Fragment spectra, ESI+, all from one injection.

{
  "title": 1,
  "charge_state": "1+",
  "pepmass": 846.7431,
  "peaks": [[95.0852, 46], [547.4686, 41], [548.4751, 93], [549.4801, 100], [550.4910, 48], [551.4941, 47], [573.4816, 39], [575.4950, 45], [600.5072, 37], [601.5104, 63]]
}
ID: Composition C53H98NO6+; not identified further. What was isolated is the M+2 isotope of that ion. Retention time: 1600 s.

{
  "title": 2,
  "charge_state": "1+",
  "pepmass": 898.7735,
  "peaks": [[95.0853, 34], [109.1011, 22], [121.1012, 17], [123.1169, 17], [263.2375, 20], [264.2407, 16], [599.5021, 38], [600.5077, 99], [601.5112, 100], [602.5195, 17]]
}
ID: Composition C57H102NO6+; not identified further. What was isolated is the M+2 isotope of that ion. Retention time: 1600 s.

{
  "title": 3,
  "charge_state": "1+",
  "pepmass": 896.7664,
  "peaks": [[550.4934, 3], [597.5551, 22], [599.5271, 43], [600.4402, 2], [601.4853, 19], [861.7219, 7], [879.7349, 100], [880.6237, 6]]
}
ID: Composition C57H102NO6+; not identified further. This scan alone may not settle the call. Retention time: 1602 s.

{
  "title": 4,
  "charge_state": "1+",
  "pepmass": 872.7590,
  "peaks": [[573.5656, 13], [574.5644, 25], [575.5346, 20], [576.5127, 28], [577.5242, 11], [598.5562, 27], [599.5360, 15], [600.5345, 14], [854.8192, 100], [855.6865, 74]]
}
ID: Composition C55H100NO6+; not identified further. What was isolated is the M+2 isotope of that ion. Retention time: 1604 s.

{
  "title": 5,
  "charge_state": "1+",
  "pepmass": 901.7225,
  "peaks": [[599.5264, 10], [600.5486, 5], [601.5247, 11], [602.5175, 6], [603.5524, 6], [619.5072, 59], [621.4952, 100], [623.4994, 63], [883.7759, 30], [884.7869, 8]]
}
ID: Composition C57H98NaO6+; not identified further. This scan alone may not settle the call. Retention time: 1605 s.

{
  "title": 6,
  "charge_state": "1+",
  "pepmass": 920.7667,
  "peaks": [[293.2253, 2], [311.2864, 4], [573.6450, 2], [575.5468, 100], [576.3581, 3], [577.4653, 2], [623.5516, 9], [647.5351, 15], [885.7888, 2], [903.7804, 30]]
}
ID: Composition C59H102NO6+; not identified further. This scan alone may not settle the call. Retention time: 1606 s.

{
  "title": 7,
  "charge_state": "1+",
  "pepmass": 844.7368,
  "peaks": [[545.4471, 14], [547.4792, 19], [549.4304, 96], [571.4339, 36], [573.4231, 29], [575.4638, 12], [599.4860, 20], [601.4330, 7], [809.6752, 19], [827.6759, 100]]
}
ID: Composition C53H98NO6+; not identified further. Some main peaks are unassigned, so the spectrum may be mixed. Retention time: 1606 s.

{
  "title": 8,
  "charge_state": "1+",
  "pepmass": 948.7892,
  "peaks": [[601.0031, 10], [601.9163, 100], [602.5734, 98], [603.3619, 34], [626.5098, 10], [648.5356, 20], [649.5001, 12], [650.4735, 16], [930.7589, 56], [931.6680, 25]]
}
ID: Best ion formula, uncertain: C61H104NO6+. What was isolated is the M+2 isotope of that ion. Retention time: 1606 s.

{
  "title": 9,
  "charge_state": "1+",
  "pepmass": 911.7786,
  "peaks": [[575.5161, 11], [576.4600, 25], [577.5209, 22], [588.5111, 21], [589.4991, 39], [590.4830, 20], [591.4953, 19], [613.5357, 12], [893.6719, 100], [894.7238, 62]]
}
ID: Best ion formula, uncertain: C57H103N2O6+. This ion alone may not settle the call. Retention time: 1607 s.

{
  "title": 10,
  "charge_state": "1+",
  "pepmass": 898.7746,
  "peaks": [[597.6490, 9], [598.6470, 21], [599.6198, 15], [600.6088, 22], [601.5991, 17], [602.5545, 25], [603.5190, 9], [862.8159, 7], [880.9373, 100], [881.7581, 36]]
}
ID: Best ion formula, uncertain: C57H102NO6+. What was isolated is the M+2 isotope of that ion. Retention time: 1608 s.

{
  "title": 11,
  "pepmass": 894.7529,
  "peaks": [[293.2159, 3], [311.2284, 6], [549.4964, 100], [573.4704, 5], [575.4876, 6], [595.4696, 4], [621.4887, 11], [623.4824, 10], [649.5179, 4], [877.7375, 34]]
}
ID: Composition C57H100NO6+; not identified further. Retention time: 1609 s.

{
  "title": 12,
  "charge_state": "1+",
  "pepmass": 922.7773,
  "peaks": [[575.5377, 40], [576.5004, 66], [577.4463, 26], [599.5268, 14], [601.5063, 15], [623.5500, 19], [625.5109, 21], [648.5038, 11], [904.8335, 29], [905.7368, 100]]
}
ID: Best ion formula, uncertain: C59H102NO6+. What was isolated is the M+2 isotope of that ion. Confidence 0.63. Retention time: 1611 s.

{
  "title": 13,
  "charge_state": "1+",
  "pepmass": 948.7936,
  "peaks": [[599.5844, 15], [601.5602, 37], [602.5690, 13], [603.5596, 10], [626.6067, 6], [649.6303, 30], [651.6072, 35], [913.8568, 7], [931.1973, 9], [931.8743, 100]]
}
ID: Best ion formula, uncertain: C61H104NO6+. What was isolated is the M+2 isotope of that ion. Retention time: 1615 s.

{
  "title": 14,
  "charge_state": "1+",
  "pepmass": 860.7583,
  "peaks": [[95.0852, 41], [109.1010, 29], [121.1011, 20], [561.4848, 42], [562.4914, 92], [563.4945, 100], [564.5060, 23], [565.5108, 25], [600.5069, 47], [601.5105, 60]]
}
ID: Best ion formula, uncertain: C54H100NO6+. What was isolated is the M+2 isotope of that ion. Retention time: 1615 s.

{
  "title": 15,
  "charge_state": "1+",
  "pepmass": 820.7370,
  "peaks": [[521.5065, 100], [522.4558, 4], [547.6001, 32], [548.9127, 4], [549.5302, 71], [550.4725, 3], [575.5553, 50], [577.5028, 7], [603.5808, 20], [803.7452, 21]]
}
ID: Best ion formula, uncertain: C51H98NO6+. Retention time: 1617 s.

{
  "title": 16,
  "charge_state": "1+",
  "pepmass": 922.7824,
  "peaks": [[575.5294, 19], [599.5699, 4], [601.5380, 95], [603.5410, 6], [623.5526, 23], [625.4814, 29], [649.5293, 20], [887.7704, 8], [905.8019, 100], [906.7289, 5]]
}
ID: Best ion formula, uncertain: C59H104NO6+. Confidence 0.80. Retention time: 1619 s.

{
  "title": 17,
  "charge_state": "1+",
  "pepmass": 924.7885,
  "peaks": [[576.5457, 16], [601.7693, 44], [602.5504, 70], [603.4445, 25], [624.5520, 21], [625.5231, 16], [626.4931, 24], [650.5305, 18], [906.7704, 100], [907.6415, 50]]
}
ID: Best ion formula, uncertain: C59H104NO6+. What was isolated is the M+2 isotope of that ion. Retention time: 1619 s.

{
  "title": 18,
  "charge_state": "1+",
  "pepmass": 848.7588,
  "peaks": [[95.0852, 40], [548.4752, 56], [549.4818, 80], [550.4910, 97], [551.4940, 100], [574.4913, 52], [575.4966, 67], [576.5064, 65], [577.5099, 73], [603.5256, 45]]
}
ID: Composition C53H100NO6+; not identified further. What was isolated is the M+2 isotope of that ion. Retention time: 1621 s.

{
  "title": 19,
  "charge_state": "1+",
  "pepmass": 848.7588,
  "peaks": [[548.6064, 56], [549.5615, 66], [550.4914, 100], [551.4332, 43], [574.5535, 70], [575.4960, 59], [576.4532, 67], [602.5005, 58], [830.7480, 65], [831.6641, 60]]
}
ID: Losses from the precursor: H2O to 830.7480. Composition C53H100NO6+; not identified further. What was isolated is the M+2 isotope of that ion. Retention time: 1621 s.

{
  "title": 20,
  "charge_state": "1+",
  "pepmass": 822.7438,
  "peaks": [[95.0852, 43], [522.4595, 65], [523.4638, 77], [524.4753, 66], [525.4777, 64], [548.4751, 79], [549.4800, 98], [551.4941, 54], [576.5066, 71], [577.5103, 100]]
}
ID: Composition C51H98NO6+; not identified further. What was isolated is the M+2 isotope of that ion. Retention time: 1621 s.

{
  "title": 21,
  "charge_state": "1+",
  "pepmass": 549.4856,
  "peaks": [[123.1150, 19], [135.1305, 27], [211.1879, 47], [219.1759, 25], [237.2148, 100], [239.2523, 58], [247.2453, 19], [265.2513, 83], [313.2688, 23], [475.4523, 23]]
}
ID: Composition C35H65O4+; not identified further. This scan alone may not settle the call. Retention time: 1624 s.

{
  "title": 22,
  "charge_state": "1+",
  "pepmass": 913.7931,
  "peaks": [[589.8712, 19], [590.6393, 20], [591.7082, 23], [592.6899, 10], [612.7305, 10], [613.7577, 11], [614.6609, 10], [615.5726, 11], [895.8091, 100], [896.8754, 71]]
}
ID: Best ion formula, uncertain: C57H105N2O6+. This ion alone may not settle the call. Retention time: 1625 s.

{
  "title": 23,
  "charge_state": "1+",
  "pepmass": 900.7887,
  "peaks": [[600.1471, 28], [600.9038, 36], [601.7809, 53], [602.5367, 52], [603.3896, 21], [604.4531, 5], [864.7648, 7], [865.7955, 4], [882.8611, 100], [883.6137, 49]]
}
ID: Best ion formula, uncertain: C57H104NO6+. What was isolated is the M+2 isotope of that ion. Retention time: 1625 s.

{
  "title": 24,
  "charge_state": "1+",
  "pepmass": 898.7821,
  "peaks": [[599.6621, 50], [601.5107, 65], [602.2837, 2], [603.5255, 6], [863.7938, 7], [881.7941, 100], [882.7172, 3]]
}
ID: Best ion formula, uncertain: C57H104NO6+. Retention time: 1627 s.

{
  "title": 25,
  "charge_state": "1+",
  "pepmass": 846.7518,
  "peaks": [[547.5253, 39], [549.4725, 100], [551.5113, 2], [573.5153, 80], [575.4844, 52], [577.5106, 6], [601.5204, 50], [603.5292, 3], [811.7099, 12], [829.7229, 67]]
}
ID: Best ion formula, uncertain: C53H100NO6+. Retention time: 1627 s.

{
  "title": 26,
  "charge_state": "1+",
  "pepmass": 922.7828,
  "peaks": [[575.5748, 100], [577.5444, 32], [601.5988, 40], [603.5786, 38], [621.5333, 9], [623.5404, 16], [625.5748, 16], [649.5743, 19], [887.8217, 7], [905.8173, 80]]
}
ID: Best ion formula, uncertain: C59H104NO6+. Confidence 0.88. Retention time: 1628 s.

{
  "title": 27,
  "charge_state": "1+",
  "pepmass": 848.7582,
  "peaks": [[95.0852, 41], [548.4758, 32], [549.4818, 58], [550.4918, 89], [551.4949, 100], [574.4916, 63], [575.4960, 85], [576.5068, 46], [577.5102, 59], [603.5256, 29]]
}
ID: Best ion formula, uncertain: C53H100NO6+. What was isolated is the M+2 isotope of that ion. Retention time: 1629 s.

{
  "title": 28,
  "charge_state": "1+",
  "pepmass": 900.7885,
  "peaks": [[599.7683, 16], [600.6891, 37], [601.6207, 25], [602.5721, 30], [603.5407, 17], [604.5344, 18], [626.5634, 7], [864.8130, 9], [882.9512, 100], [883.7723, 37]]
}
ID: Best ion formula, uncertain: C57H104NO6+. What was isolated is the M+2 isotope of that ion. Retention time: 1633 s.

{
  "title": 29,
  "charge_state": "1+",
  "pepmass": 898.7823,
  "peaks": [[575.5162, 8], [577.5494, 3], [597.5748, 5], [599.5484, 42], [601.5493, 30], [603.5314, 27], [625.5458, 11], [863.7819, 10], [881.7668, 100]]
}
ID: Best ion formula, uncertain: C57H104NO6+. This scan alone may not settle the call. Retention time: 1635 s.

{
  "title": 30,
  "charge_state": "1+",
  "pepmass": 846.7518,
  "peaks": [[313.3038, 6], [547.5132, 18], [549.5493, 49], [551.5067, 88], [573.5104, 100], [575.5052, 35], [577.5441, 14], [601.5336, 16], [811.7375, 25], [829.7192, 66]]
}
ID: Best ion formula, uncertain: C53H100NO6+. Retention time: 1635 s.

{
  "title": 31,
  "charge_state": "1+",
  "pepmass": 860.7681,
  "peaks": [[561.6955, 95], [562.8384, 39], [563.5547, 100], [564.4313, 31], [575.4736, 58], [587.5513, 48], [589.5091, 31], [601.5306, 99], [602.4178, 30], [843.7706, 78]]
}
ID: Best ion formula, uncertain: C54H102NO6+. Retention time: 1636 s.

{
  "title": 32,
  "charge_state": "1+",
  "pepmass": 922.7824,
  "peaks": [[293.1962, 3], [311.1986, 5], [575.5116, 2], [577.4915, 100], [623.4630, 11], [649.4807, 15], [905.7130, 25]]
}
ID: Best ion formula, uncertain: C59H104NO6+. This scan alone may not settle the call. Some main peaks are unassigned, so the spectrum may be mixed. Retention time: 1637 s.

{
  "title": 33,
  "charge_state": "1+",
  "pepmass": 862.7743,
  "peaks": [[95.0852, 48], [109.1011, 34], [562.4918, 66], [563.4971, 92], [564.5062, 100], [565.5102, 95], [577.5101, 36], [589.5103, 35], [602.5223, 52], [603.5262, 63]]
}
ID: Best ion formula, uncertain: C54H102NO6+. What was isolated is the M+2 isotope of that ion. Retention time: 1638 s.

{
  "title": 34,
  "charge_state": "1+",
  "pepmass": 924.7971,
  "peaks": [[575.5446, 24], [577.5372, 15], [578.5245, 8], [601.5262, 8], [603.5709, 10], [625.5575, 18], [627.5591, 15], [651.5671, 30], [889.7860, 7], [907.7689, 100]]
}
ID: Composition C59H106NO6+; not identified further. This scan alone may not settle the call. Retention time: 1639 s.

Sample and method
Source: Homo sapiens
Study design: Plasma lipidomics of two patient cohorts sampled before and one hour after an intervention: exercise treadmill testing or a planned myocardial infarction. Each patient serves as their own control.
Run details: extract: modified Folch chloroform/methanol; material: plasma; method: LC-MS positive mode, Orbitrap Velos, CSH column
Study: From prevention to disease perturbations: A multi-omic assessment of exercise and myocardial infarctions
